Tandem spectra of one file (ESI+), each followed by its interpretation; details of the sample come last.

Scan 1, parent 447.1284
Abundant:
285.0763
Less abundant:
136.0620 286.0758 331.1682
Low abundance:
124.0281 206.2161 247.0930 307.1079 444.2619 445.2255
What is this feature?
Ion C22H23O10+, likely [M+H]+ of C22H22O10; structure open. RT 2.9 min.
Annotated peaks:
  285.0763 C16H13O5+ (loss of C6H10O5)

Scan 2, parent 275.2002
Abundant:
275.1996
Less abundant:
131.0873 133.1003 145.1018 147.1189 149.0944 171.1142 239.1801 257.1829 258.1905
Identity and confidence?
Composition C18H27O2+; not identified further. RT 3.0 min.

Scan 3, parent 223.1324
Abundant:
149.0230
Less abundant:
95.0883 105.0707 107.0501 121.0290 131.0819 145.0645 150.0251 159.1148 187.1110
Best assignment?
Composition C13H19O3+; not identified further. Some main peaks are unassigned, so the spectrum may be mixed. RT 3.1 min.

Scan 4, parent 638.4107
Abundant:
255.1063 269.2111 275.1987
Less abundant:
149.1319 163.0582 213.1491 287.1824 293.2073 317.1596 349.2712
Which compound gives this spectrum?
Small ions: 149.1319 C11H17+. Formula: undetermined. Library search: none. RT 3.2 min.

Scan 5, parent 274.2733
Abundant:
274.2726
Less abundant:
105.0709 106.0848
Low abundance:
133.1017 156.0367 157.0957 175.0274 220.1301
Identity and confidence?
Ion formula probably C16H36NO2+. RT 3.3 min.

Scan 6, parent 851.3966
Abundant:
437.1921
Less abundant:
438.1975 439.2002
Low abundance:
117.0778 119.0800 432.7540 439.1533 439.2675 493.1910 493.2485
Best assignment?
Ion formula probably C48H60NaO12+. RT 3.7 min.

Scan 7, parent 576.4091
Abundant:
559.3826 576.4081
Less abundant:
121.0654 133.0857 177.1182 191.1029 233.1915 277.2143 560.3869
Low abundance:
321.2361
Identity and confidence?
Ion formula probably C30H58NO9+. This spectrum alone may not be enough to confirm it. RT 5.5 min.
Annotated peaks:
  133.0857 C6H13O3+
  277.2143 C18H29O2+
  559.3826 C30H55O9+ (loss of NH3)
  576.4081 precursor
Candidates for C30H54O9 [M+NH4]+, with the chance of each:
  Anapoe-X-114, CC(C)(C)CC(C)(C)c1ccc(OCCOCCOCCOCCOCCOCCOCCOCCO)cc1: 0.24
  CCCCCCCCc1ccc(OCCOCCOCCOCCOCCOCCOCCOCCO)cc1: 0.16
  not listed: 0.60

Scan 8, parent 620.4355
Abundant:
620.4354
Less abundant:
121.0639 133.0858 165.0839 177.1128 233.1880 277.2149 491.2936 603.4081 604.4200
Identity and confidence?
Ion formula probably C32H62NO10+. This spectrum alone may not be enough to confirm it. RT 5.5 min.
Annotated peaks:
  121.0639 C8H9O+
  133.0858 C6H13O3+
  233.1880 C16H25O+
  277.2149 C18H29O2+
  603.4081 C32H59O10+ (loss of NH3)
  620.4354 precursor

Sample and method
Organism: Alcyonacea (coral)
Acquired on: maXis 4G
Preparation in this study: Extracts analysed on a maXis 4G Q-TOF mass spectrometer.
Material: coral extract
Method: maXis 4G, LC-MS/MS
Dataset: SIO coral
